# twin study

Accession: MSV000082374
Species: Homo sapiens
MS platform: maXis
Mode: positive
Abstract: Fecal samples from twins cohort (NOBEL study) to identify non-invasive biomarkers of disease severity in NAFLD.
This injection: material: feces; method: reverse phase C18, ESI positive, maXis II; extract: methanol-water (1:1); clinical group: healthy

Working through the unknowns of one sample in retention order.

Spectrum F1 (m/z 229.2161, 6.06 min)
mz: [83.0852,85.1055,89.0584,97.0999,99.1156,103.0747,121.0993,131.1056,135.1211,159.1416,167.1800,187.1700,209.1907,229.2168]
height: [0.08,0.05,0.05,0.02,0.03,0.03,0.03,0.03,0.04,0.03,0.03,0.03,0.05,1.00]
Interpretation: By mass alone: 99.1156 C7H15+, 97.0999 C7H13+, 89.0584 C4H9O2+, 83.0852 C6H11+.

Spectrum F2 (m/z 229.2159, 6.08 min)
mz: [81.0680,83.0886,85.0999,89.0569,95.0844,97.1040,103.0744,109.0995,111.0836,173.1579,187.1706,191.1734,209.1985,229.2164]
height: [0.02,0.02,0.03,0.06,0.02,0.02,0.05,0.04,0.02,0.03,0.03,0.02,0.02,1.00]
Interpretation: Ion formula C14H29O2+; adduct and structure open.

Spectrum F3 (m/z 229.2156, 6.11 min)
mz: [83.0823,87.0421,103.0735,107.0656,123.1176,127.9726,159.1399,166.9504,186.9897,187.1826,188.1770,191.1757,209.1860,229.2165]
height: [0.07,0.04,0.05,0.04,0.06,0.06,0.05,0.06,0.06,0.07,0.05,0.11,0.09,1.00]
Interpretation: Ion formula probably C14H29O2+. This scan alone may not settle the call.

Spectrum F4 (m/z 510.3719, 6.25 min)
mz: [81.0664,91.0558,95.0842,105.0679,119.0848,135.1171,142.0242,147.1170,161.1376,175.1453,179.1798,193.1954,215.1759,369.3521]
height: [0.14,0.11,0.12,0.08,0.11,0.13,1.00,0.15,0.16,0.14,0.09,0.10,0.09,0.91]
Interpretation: Ion formula probably C29H53NO4P+.

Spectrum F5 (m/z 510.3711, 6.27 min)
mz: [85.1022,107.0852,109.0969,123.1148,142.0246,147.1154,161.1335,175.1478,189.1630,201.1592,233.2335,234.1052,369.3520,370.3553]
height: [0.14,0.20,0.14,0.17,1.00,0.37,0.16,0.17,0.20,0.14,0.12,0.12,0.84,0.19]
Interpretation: Tentatively CC(C)CCCC(C)C1CCC2C3CC=C4CC(OP(=O)(O)OCCN)CCC4(C)C3CCC12C (C29H52NO4P, [M+H]+). Likely class: Steroids and steroid derivatives.
Candidates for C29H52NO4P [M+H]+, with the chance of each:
  53% CC(C)CCCC(C)C1CCC2C3CC=C4CC(OP(=O)(O)OCCN)CCC4(C)C3CCC12C
  4% CC(C)CCCC(C)C1CCC2C3CC=C4CC(NCCOP(=O)(O)O)CCC4(C)C3CCC12C (in silico)
  43% other
Fragment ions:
  107.0852 C8H11+
  142.0246 C2H9NO4P+
  147.1154 C11H15+
  175.1478 C13H19+
  189.1630 C14H21+

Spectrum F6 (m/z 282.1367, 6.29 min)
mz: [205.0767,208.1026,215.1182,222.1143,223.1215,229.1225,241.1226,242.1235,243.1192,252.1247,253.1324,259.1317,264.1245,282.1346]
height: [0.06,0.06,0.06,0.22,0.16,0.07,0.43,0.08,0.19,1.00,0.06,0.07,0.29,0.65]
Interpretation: Candidate ion formulas, none certain: C14H21ClN3O+ (score 0.66, explains 55%). The first would be C14H20ClN3O as [M+H]+. Under C14H21ClN3O+: fragments: 264.1245 C14H19ClN3+, 252.1247 C13H19ClN3+, 215.1182 C12H20ClO+, 205.0767 C13H14Cl+. Mass differences fit H2O to 264.1245, CH2O to 252.1247.

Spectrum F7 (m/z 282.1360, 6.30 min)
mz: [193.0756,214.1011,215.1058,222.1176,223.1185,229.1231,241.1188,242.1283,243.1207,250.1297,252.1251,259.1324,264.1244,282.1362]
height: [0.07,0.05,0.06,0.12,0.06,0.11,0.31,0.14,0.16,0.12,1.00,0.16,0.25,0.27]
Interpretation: Mass differences fit H2O to 264.1244, CH2O to 252.1251.

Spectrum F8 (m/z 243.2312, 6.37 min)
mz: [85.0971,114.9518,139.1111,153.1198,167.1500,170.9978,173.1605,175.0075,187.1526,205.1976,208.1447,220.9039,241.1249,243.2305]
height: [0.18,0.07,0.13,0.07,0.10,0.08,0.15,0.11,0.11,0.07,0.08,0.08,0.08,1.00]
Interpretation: Ion formula C15H31O2+; adduct and structure open. This scan alone may not settle the call.

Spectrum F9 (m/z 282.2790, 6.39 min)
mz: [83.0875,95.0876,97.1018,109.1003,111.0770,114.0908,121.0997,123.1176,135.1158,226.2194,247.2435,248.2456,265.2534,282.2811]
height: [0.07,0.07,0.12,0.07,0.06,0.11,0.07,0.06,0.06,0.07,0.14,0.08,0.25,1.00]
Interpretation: By mass alone: 109.1003 C8H13+.

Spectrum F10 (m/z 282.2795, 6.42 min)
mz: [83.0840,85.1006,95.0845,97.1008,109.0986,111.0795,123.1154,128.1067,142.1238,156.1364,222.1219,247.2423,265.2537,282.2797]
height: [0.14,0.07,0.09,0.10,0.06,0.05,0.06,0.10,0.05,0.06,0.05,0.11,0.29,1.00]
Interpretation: Mass differences fit H2O + NH3 to 247.2423. By mass alone: 128.1067 C7H14NO+, 123.1154 C9H15+, 97.1008 C7H13+, 95.0845 C7H11+, 85.1006 C6H13+.

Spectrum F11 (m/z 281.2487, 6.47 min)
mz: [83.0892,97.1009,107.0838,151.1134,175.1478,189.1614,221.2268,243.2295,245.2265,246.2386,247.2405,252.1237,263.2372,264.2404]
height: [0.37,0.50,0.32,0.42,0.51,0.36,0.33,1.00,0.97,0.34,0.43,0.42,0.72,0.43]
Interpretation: Ion formula probably C18H33O2+. Some main peaks are unassigned, so the spectrum may be mixed.

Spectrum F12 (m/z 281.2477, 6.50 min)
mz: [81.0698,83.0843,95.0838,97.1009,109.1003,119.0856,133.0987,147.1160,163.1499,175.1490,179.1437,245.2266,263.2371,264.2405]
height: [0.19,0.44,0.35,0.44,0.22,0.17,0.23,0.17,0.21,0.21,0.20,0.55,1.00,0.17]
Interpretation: Likely formula C18H32O2 ([M+H]+, ion C18H33O2+).
Fragment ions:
  81.0698 C6H9+
  83.0843 C6H11+
  97.1009 C7H13+
  109.1003 C8H13+
  119.0856 C9H11+
  147.1160 C11H15+
  245.2266 C18H29+ (2 H2O lost)
  263.2371 C18H31O+ (H2O lost)

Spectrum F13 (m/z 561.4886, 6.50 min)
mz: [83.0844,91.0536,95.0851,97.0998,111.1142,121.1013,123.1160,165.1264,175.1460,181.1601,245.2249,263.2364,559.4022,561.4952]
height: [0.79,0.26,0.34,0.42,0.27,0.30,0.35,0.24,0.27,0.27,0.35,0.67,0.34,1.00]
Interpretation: Candidate ion formulas, none certain: C36H65O4+ (score 0.49, explains 64%). By mass alone: 123.1160 C9H15+, 121.1013 C9H13+, 97.0998 C7H13+, 95.0851 C7H11+, 91.0536 C7H7+, 83.0844 C6H11+.

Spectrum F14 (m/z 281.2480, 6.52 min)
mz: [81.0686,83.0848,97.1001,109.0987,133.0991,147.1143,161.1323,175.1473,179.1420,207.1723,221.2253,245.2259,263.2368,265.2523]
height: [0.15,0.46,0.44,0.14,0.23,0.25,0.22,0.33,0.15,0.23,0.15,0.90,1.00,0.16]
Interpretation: Likely formula C18H32O2 ([M+H]+, ion C18H33O2+).
Fragment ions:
  81.0686 C6H9+
  83.0848 C6H11+
  97.1001 C7H13+
  179.1420 C12H19O+
  207.1723 C14H23O+ (C4H10O lost)
  221.2253 C16H29+ (C2H4O2 lost)
  245.2259 C18H29+ (2 H2O lost)
  263.2368 C18H31O+ (H2O lost)

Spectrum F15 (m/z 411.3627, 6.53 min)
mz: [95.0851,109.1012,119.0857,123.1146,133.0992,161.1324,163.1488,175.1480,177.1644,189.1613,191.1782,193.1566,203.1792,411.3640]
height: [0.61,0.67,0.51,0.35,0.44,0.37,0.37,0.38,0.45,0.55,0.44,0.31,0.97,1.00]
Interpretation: Candidate ion formulas, none certain: C29H47O+ (score 0.92, explains 54%). Under C29H47O+: fragments: 203.1792 C15H23+, 193.1566 C13H21O+, 191.1782 C14H23+, 175.1480 C13H19+, 161.1324 C12H17+, 119.0857 C9H11+, 109.1012 C8H13+, 95.0851 C7H11+.

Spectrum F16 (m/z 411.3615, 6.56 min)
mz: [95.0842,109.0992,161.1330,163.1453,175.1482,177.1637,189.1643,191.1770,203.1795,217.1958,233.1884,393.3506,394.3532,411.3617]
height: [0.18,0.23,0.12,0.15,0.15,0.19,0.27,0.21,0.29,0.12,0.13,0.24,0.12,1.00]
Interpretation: Likely formula C29H46O ([M+H]+, ion C29H47O+).

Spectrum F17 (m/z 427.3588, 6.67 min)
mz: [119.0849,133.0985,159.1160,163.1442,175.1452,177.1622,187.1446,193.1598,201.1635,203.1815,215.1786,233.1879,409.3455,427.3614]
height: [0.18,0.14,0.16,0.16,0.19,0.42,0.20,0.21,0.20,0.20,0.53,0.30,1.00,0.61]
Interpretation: Candidate ion formulas, none certain: C29H47O2+ (score 0.81, explains 57%). Under C29H47O2+: fragment formulas: 409.3455 C29H45O+, 233.1879 C16H25O+, 215.1786 C16H23+, 201.1635 C15H21+, 177.1622 C13H21+, 159.1160 C12H15+, 119.0849 C9H11+. Mass differences fit H2O to 409.3455.

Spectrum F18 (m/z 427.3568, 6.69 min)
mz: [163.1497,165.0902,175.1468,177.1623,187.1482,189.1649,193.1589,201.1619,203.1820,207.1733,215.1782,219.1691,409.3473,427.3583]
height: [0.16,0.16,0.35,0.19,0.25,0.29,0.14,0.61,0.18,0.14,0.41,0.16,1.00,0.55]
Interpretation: No annotation.

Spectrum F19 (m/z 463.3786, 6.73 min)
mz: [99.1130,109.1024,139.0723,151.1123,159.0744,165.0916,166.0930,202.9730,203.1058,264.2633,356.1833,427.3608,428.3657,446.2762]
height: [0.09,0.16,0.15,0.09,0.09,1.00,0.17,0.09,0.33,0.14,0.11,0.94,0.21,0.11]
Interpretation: Ion formula C29H51O4+; adduct and structure open. This scan alone may not settle the call.

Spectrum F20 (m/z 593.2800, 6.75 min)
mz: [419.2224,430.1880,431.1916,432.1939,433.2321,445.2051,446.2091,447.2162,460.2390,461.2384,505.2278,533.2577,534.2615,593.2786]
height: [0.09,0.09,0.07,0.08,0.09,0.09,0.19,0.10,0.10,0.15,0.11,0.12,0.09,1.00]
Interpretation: Mass differences fit C2H4O2 to 533.2577, C5H8O4 to 461.2384.

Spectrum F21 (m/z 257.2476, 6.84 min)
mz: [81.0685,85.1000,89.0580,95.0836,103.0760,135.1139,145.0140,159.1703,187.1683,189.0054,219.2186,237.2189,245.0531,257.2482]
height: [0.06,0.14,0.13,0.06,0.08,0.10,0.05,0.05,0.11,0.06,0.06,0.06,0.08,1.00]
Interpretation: By mass alone: 85.1000 C6H13+.

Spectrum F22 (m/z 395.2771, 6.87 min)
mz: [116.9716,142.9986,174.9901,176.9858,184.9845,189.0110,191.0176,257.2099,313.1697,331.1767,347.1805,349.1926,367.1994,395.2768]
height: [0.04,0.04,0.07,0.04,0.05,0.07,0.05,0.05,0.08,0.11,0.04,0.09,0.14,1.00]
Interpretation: No annotation.

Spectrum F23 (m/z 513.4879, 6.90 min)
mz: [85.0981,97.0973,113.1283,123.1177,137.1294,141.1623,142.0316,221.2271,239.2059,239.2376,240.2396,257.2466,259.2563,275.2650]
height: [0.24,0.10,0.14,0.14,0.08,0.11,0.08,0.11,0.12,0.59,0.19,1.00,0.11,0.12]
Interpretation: Ion formula probably C32H65O4+. This scan alone may not settle the call.

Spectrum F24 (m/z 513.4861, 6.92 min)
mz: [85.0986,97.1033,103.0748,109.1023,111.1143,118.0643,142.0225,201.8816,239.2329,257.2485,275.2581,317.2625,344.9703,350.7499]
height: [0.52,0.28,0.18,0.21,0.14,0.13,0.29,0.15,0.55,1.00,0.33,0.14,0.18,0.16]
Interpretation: Ion formula probably C32H65O4+. Some main peaks are unassigned, so the spectrum may be mixed.

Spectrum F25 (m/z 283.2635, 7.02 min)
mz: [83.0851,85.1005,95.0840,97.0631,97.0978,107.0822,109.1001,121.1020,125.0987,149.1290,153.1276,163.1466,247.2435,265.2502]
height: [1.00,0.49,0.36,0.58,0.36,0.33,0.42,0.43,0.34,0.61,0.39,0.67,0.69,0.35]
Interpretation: Ion formula C18H35O2+; adduct and structure open. May be an in-source fragment.

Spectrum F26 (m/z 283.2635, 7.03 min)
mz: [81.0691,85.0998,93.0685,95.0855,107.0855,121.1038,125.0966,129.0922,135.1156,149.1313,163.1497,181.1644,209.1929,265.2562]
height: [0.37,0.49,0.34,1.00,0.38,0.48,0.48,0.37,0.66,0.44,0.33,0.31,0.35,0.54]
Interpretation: Ion formula C18H35O2+; adduct and structure open. May be an in-source fragment.

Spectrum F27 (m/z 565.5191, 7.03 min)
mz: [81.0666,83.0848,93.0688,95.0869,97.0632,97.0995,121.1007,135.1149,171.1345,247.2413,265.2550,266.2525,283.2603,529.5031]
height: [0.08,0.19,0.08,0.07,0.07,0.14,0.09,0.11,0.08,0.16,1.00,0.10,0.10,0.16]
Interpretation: Ion formula C36H69O4+; adduct and structure open. This scan alone may not settle the call.

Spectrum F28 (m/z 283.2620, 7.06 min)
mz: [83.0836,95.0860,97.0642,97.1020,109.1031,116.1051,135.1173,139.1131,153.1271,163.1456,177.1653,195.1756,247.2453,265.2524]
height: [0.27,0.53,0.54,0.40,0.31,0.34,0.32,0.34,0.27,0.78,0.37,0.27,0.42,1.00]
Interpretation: Ion formula C18H35O2+; adduct and structure open. May be an in-source fragment. Some main peaks are unassigned, so the spectrum may be mixed.

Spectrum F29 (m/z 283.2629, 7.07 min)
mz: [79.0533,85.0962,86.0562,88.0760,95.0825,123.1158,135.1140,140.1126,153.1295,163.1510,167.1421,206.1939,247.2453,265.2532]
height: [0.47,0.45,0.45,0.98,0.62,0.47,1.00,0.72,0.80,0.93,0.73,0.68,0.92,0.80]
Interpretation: Ion formula C18H35O2+; adduct and structure open. May be an in-source fragment. Some main peaks are unassigned, so the spectrum may be mixed.
